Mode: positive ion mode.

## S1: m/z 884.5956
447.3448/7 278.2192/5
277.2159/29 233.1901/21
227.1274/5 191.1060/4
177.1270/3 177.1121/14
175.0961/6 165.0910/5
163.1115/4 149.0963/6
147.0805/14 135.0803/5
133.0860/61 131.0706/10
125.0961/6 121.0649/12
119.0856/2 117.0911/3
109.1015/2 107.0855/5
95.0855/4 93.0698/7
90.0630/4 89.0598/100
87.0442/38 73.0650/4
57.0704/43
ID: Tentatively CC(C)(C)CC(C)(C)c1ccc(OCCOCCOCCOCCOCCOCCOCCOCCOCCOCCOCCOCCOCCOCCOCCO)cc1 (C44H82O16, [M+NH4]+). Class: Benzene and substituted derivatives. (p = 0.63). Eluted at 4.2 min.
Structure candidates for C44H82O16 [M+NH4]+, most likely first: CC(C)(C)CC(C)(C)c1ccc(OCCOCCOCCOCCOCCOCCOCCOCCOCCOCCOCCOCCOCCOCCOCCO)cc1, p=0.63; something else, p=0.37
Peaks: 57.0704: C4H9+; 73.0650: C4H9O+; 87.0442: C4H7O2+; 89.0598: C4H9O2+; 93.0698: C7H9+; 107.0855: C8H11+; 121.0649: C8H9O+; 131.0706: C6H11O3+; 147.0805: C10H11O+; 149.0963: C10H13O+; 163.1115: C11H15O+; 165.0910: C10H13O2+; 175.0961: C8H15O4+; 177.1121: C8H17O4+; 191.1060: C12H15O2+; 227.1274: C12H19O4+; 233.1901: C16H25O+; 277.2159: C18H29O2+; 447.3448: C28H47O4+

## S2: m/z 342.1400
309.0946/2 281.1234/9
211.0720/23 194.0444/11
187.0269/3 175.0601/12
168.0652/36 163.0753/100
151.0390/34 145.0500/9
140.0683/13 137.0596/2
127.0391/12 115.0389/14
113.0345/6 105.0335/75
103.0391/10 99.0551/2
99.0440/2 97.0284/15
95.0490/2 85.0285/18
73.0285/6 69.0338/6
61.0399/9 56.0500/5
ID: Ion formula C12H24NO10+; adduct and structure open. This scan alone may not settle the call. (p = 0.94). Eluted at 0.4 min.
Peaks: 69.0338: C4H5O+; 73.0285: C3H5O2+; 85.0285: C4H5O2+; 97.0284: C5H5O2+; 103.0391: C4H7O3+; 105.0335: C7H5O+; 115.0389: C5H7O3+; 127.0391: C6H7O3+; 145.0500: C6H9O4+; 151.0390: C8H7O3+; 163.0753: C10H11O2+; 168.0652: C8H10NO3+; 175.0601: C7H11O5+; 194.0444: C9H8NO4+; 281.1234: C11H21O8+ loss of CH3NO2

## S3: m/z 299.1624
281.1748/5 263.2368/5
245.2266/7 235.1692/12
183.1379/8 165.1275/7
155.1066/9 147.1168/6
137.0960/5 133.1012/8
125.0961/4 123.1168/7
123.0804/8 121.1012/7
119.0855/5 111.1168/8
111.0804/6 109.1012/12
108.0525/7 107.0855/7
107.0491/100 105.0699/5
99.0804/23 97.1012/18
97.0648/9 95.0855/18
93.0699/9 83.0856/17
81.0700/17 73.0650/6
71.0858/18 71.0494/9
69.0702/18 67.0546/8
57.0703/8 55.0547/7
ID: Ion formula probably C17H24NaO3+. This ion alone may not settle the call. (p = 0.75). Eluted at 3.5 min.
Peaks: 55.0547: C4H7+; 57.0703: C4H9+; 67.0546: C5H7+; 69.0702: C5H9+; 71.0494: C4H7O+; 71.0858: C5H11+; 73.0650: C4H9O+; 81.0700: C6H9+; 83.0856: C6H11+; 93.0699: C7H9+; 95.0855: C7H11+; 97.0648: C6H9O+; 97.1012: C7H13+; 99.0804: C6H11O+; 105.0699: C8H9+; 107.0491: C7H7O+; 107.0855: C8H11+; 109.1012: C8H13+; 111.0804: C7H11O+; 111.1168: C8H15+; 119.0855: C9H11+; 123.1168: C9H15+; 137.0960: C9H13O+; 147.1168: C11H15+; 155.1066: C9H15O2+; 165.1275: C11H17O+; 183.1379: C11H19O2+; 235.1692: C15H23O2+ loss of C2HNaO

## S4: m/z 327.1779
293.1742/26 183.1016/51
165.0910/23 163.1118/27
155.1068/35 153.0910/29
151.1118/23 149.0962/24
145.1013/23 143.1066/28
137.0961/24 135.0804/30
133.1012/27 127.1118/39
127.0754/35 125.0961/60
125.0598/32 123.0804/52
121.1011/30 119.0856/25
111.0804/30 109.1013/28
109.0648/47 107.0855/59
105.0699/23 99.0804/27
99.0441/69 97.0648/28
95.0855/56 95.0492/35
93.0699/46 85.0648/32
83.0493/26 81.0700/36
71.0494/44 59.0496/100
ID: By mass alone: 155.1068 C9H15O2+, 149.0962 C10H13O+, 145.1013 C11H13+, 125.0598 C7H9O2+, 119.0856 C9H11+, 109.1013 C8H13+, 107.0855 C8H11+, 105.0699 C8H9+, 95.0855 C7H11+, 93.0699 C7H9+, 83.0493 C5H7O+, 81.0700 C6H9+, 71.0494 C4H7O+, 59.0496 C3H7O+. Candidate ion formulas, none certain: C15H28NaO6+ 0.11. Eluted at 2.5 min.

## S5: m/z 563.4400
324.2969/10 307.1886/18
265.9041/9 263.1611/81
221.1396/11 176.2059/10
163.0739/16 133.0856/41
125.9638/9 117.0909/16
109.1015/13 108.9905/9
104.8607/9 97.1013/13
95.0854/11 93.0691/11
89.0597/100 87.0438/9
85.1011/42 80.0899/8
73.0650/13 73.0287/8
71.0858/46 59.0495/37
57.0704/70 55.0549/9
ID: By mass alone: 109.1015 C8H13+, 97.1013 C7H13+, 95.0854 C7H11+, 93.0691 C7H9+, 89.0597 C4H9O2+, 87.0438 C4H7O2+, 85.1011 C6H13+, 73.0650 C4H9O+, 73.0287 C3H5O2+, 71.0858 C5H11+, 59.0495 C3H7O+, 57.0704 C4H9+, 55.0549 C4H7+. Often a marker: 89.0597 (polyethylene glycol unit); isomers are possible. Eluted at 5.5 min.

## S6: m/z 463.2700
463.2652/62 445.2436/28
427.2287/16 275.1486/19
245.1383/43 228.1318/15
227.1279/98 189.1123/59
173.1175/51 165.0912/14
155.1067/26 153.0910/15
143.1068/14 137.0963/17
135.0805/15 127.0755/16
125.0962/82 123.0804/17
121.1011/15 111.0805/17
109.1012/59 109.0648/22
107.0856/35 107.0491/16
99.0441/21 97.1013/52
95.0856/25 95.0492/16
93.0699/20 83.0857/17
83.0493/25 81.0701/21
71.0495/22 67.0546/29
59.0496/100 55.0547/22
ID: By mass alone: 173.1175 C9H17O3+, 143.1068 C8H15O2+, 137.0963 C9H13O+, 127.0755 C7H11O2+, 109.1012 C8H13+, 107.0856 C8H11+, 99.0441 C5H7O2+, 97.1013 C7H13+, 95.0856 C7H11+, 95.0492 C6H7O+, 93.0699 C7H9+, 83.0857 C6H11+, 83.0493 C5H7O+, 81.0701 C6H9+, 71.0495 C4H7O+, 67.0546 C5H7+, 59.0496 C3H7O+, 55.0547 C4H7+. Candidate ion formulas, none certain: C26H39O7+ 0.47. Eluted at 2.9 min.

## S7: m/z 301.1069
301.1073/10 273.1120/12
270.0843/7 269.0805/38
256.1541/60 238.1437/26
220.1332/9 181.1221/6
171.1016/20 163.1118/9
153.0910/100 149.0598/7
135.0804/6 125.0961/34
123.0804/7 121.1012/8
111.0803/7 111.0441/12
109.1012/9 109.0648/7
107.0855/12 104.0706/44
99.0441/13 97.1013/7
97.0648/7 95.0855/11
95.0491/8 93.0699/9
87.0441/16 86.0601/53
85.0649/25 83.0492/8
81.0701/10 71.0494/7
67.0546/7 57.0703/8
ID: Ion formula probably C17H17O5+. This ion alone may not settle the call. Eluted at 2.8 min.

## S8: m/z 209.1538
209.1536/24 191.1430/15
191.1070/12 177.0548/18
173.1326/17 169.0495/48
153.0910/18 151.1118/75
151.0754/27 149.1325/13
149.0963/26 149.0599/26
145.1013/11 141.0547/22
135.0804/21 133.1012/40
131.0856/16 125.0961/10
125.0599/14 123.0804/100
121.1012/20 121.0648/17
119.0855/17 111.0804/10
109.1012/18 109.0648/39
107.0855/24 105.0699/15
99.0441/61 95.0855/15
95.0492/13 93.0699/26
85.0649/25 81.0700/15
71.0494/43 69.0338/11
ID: C13H21O2+; most likely C13H20O2 as [M+H]+. No structure assigned. (p = 0.77). Eluted at 1.5 min.
Structure candidates for C13H20O2 [M+H]+, most likely first: CC(=O)C=CC12OC1(C)CCCC2(C)C, p=0.12; 3,5,5-trimethyl-4-(3-oxobutyl)cyclohex-2-en-1-one, CC(=O)CCC1C(C)=CC(=O)CC1(C)C, p=0.09; something else, p=0.79
Peaks: 69.0338: C4H5O+; 71.0494: C4H7O+; 81.0700: C6H9+; 85.0649: C5H9O+; 93.0699: C7H9+; 95.0492: C6H7O+; 95.0855: C7H11+; 99.0441: C5H7O2+; 105.0699: C8H9+; 107.0855: C8H11+; 109.0648: C7H9O+; 109.1012: C8H13+; 111.0804: C7H11O+ loss of C6H10O; 119.0855: C9H11+ loss of C4H10O2; 121.0648: C8H9O+ loss of C5H12O; 125.0599: C7H9O2+ loss of C6H12; 131.0856: C10H11+ loss of C3H10O2; 145.1013: C11H13+ loss of C2H8O2; 149.0963: C10H13O+ loss of C3H8O; 149.1325: C11H17+ loss of C2H4O2; 151.0754: C9H11O2+ loss of C4H10; 151.1118: C10H15O+ loss of C3H6O; 153.0910: C9H13O2+ loss of C4H8; 173.1326: C13H17+ loss of 2 H2O; 191.1430: C13H19O+ loss of H2O; 209.1536: C13H21O2+ precursor

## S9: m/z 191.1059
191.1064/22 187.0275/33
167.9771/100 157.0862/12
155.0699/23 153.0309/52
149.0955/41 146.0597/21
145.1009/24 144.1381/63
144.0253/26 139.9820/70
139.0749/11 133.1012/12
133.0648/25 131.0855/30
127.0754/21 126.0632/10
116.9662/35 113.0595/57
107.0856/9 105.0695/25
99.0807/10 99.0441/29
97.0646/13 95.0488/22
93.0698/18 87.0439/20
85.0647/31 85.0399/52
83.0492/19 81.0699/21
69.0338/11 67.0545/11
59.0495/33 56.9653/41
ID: Ion formula probably C12H15O2+. This ion alone may not settle the call. Eluted at 0.7 min.

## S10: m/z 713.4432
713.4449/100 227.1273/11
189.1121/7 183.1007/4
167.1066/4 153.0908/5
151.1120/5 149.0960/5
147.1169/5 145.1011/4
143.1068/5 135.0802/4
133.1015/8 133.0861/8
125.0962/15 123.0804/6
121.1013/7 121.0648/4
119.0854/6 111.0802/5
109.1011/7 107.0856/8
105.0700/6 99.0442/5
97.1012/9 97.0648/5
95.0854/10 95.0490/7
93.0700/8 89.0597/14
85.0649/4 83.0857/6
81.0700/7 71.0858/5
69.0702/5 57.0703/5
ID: Ion formula probably C36H66NaO12+. This ion alone may not settle the call. (p = 0.73). Eluted at 4.2 min.
Peaks: 57.0703: C4H9+; 69.0702: C5H9+; 71.0858: C5H11+; 81.0700: C6H9+; 83.0857: C6H11+; 85.0649: C5H9O+; 89.0597: C4H9O2+; 93.0700: C7H9+; 95.0490: C6H7O+; 95.0854: C7H11+; 97.0648: C6H9O+; 97.1012: C7H13+; 99.0442: C5H7O2+; 105.0700: C8H9+; 107.0856: C8H11+; 109.1011: C8H13+; 111.0802: C7H11O+; 119.0854: C9H11+; 121.0648: C8H9O+; 143.1068: C8H15O2+; 145.1011: C11H13+; 147.1169: C11H15+; 149.0960: C10H13O+; 151.1120: C10H15O+; 153.0908: C9H13O2+; 167.1066: C10H15O2+; 183.1007: C10H15O3+; 189.1121: C9H17O4+; 227.1273: C12H19O4+; 713.4449: C36H66NaO12+ precursor

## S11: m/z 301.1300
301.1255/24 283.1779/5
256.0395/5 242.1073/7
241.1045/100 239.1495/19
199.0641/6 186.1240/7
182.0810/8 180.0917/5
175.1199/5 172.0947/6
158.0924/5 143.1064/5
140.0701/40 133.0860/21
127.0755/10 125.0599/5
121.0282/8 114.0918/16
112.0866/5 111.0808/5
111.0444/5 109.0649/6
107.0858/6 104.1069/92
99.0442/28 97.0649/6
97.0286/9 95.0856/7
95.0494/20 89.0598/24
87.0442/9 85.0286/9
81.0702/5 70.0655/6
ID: By mass alone: 127.0755 C7H11O2+, 125.0599 C7H9O2+, 114.0918 C6H12NO+, 111.0444 C6H7O2+, 109.0649 C7H9O+, 107.0858 C8H11+, 104.1069 C5H14NO+, 99.0442 C5H7O2+, 97.0649 C6H9O+, 97.0286 C5H5O2+, 95.0856 C7H11+, 95.0494 C6H7O+, 89.0598 C4H9O2+, 87.0442 C4H7O2+, 85.0286 C4H5O2+, 70.0655 C4H8N+. Often a marker: 104.1069 (choline), 89.0598 (polyethylene glycol unit); isomers are possible. Eluted at 0.9 min.

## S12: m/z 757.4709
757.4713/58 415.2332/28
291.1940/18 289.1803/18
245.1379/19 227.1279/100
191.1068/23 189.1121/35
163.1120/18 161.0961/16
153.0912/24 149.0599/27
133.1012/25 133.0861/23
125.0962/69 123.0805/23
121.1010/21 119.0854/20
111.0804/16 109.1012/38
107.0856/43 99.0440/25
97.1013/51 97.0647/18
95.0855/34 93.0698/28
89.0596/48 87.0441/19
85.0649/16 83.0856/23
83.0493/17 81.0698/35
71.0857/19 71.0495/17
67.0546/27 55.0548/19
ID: Tentatively CC(C)(C)CC(C)(C)c1ccc(OCCOCCOCCOCCOCCOCCOCCOCCOCCOCCOCCOCCO)cc1 (C38H70O13, [M+Na]+). Class: Benzene and substituted derivatives. This ion alone may not settle the call. (p = 0.70). Eluted at 4.2 min.
Peaks: 55.0548: C4H7+; 67.0546: C5H7+; 71.0495: C4H7O+; 71.0857: C5H11+; 81.0698: C6H9+; 83.0493: C5H7O+; 83.0856: C6H11+; 85.0649: C5H9O+; 87.0441: C4H7O2+; 89.0596: C4H9O2+; 93.0698: C7H9+; 95.0855: C7H11+; 97.0647: C6H9O+; 97.1013: C7H13+; 99.0440: C5H7O2+; 107.0856: C8H11+; 109.1012: C8H13+; 111.0804: C7H11O+; 119.0854: C9H11+; 149.0599: C9H9O2+; 153.0912: C9H13O2+; 161.0961: C11H13O+; 163.1120: C11H15O+; 189.1121: C9H17O4+; 191.1068: C12H15O2+; 227.1279: C12H19O4+; 245.1379: C12H21O5+; 289.1803: C18H25O3+; 415.2332: C21H35O8+; 757.4713: C38H70NaO13+ precursor

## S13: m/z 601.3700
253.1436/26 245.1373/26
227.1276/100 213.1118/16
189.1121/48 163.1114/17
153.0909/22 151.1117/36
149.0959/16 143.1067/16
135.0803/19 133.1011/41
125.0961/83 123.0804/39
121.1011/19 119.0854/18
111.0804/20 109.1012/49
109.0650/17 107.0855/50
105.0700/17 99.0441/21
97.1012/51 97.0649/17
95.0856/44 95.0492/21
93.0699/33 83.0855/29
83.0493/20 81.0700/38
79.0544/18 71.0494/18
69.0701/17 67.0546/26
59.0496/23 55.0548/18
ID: By mass alone: 119.0854 C9H11+, 109.1012 C8H13+, 109.0650 C7H9O+, 107.0855 C8H11+, 105.0700 C8H9+, 97.1012 C7H13+, 97.0649 C6H9O+, 95.0856 C7H11+, 93.0699 C7H9+, 83.0855 C6H11+, 83.0493 C5H7O+, 81.0700 C6H9+, 79.0544 C6H7+, 71.0494 C4H7O+, 69.0701 C5H9+, 67.0546 C5H7+, 59.0496 C3H7O+, 55.0548 C4H7+. Candidate ion formulas, none certain: C28H58O11P+ 0.14; C30H53N2O10+ 0.12; C33H54NaO8+ 0.08. Eluted at 3.8 min.

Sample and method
Sample origin: Homo sapiens
Instrument: Q Exactive
Time: day 6
Material: oral cavity swab
Extract: ethanol-water (9:1)
Method: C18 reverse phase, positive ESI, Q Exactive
Tags: SEED, untargeted metabolomics, fecal
